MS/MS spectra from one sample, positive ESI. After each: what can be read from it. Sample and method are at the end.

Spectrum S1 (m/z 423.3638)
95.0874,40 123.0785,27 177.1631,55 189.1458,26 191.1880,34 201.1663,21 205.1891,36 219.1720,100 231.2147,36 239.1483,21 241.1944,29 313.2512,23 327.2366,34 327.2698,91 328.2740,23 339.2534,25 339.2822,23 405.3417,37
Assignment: Best ion formula, uncertain: C30H47O+. A better scan would help confirm this. tR 8.4 min.

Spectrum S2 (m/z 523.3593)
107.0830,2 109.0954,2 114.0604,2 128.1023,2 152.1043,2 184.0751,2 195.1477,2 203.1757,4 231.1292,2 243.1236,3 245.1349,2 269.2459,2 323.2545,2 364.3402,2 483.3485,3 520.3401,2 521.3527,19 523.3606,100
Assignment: Ion formula C28H52NaO7+; adduct and structure open. Another ion of the same compound would help confirm this. tR 7.8 min.

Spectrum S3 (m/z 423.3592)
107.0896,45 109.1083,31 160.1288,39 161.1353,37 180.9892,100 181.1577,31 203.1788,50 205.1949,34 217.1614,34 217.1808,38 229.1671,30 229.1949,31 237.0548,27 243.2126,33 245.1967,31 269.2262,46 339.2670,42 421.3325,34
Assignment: Best ion formula, uncertain: C30H47O+. A better scan would help confirm this. Some main peaks are unassigned, so the spectrum may be mixed. tR 8.4 min.

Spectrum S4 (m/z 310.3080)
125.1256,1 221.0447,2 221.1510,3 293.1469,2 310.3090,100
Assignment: Best ion formula, uncertain: C20H40NO+. A better scan would help confirm this. tR 8.1 min.

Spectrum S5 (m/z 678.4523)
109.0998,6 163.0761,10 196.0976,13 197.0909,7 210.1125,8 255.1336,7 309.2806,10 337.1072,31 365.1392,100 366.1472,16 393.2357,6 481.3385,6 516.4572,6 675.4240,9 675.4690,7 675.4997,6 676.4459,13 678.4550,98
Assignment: Candidate ion formulas, none certain: C38H64NO9+ (score 0.12, explains 84%). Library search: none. tR 7.9 min.

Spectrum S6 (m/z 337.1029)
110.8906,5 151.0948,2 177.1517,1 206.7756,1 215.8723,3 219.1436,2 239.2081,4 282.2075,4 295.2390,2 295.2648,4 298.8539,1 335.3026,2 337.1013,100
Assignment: Best ion formula, uncertain: C18H18NaO5+. Another ion of the same compound would help confirm this. tR 8.3 min.

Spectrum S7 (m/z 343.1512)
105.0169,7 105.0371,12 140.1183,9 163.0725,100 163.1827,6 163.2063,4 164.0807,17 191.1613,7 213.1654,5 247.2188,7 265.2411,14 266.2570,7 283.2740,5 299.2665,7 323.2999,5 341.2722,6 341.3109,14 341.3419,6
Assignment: Best ion formula, uncertain: C20H23O5+. Some main peaks are unassigned, so the spectrum may be mixed. tR 8.1 min.

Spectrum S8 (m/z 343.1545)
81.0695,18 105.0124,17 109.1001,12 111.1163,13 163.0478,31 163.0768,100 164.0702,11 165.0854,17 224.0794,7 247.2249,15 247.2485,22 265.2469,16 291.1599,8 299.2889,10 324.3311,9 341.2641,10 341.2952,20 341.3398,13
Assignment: Ion formula C20H23O5+; adduct and structure open. A better scan would help confirm this. Some main peaks are unassigned, so the spectrum may be mixed. tR 8.0 min.

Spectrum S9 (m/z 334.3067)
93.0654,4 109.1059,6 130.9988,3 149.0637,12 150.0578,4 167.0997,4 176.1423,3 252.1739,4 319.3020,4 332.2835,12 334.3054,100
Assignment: Best ion formula, uncertain: C20H41NNaO+. Another ion of the same compound would help confirm this. tR 8.0 min.

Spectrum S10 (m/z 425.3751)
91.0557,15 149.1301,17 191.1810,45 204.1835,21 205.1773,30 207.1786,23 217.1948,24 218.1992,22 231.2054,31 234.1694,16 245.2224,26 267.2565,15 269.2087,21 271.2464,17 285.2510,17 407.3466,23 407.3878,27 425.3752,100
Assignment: Ion formula C30H49O+; adduct and structure open. A better scan would help confirm this. Some main peaks are unassigned, so the spectrum may be mixed. tR 8.2 min.

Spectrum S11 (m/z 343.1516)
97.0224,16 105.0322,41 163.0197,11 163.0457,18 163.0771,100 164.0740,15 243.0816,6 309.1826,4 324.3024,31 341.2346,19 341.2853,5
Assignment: Tentatively Di(propylene glycol) dibenzoate, CC(COCC(C)OC(=O)c1ccccc1)OC(=O)c1ccccc1 (C20H22O5, [M+H]+). (p = 0.51). tR 8.3 min.
Peak assignments: m/z 243.0816 C18H11O+; m/z 163.0771 C10H11O2+; m/z 105.0322 C7H5O+
Structure candidates for C20H22O5 [M+H]+, most likely first: 0.51 Di(propylene glycol) dibenzoate, CC(COCC(C)OC(=O)c1ccccc1)OC(=O)c1ccccc1; 0.11 3-(3-benzoyloxypropoxy)propyl benzoate, O=C(OCCCOCCCOC(=O)c1ccccc1)c1ccccc1; 0.09 2-(2-benzoyloxypropoxy)propyl benzoate, CC(COC(=O)c1ccccc1)OCC(C)OC(=O)c1ccccc1; 0.08 3-(2-benzoyloxypropoxy)propyl benzoate, CC(COCCCOC(=O)c1ccccc1)OC(=O)c1ccccc1; 0.21 something else

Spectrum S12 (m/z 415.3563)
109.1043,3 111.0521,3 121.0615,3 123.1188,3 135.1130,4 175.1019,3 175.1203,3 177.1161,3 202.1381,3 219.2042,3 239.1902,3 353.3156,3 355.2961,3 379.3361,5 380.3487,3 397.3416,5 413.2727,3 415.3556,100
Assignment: Best ion formula, uncertain: C28H47O2+. A better scan would help confirm this. tR 8.3 min.

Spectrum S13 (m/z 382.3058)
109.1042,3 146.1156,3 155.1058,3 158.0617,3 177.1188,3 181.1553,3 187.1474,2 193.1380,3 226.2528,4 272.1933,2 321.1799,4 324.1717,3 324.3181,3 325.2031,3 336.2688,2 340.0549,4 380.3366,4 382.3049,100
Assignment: Ion formula C24H41NNaO+; adduct and structure open. Another ion of the same compound would help confirm this. tR 8.1 min.

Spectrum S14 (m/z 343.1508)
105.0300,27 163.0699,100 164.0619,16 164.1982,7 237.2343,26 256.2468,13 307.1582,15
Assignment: Likely Di(propylene glycol) dibenzoate, CC(COCC(C)OC(=O)c1ccccc1)OC(=O)c1ccccc1 (C20H22O5, [M+H]+). Some main peaks are unassigned, so the spectrum may be mixed. tR 8.3 min.

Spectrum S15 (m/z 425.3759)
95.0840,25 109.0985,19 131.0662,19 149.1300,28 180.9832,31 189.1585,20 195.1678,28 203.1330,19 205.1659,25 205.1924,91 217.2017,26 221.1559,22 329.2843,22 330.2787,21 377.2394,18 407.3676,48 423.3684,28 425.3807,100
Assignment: Best ion formula, uncertain: C30H49O+. Some main peaks are unassigned, so the spectrum may be mixed. tR 8.3 min.

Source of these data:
Organism: Homo sapiens
Mass spectrometer: maXis
Study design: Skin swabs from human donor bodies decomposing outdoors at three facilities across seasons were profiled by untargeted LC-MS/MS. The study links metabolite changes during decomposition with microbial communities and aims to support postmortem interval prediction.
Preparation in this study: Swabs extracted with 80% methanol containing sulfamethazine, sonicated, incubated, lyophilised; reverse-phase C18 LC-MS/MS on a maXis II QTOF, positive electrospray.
Treatment: decomposition of donor body outdoors
Material: skin swab
Clinical group: deceased
Extract: 80% methanol
Method: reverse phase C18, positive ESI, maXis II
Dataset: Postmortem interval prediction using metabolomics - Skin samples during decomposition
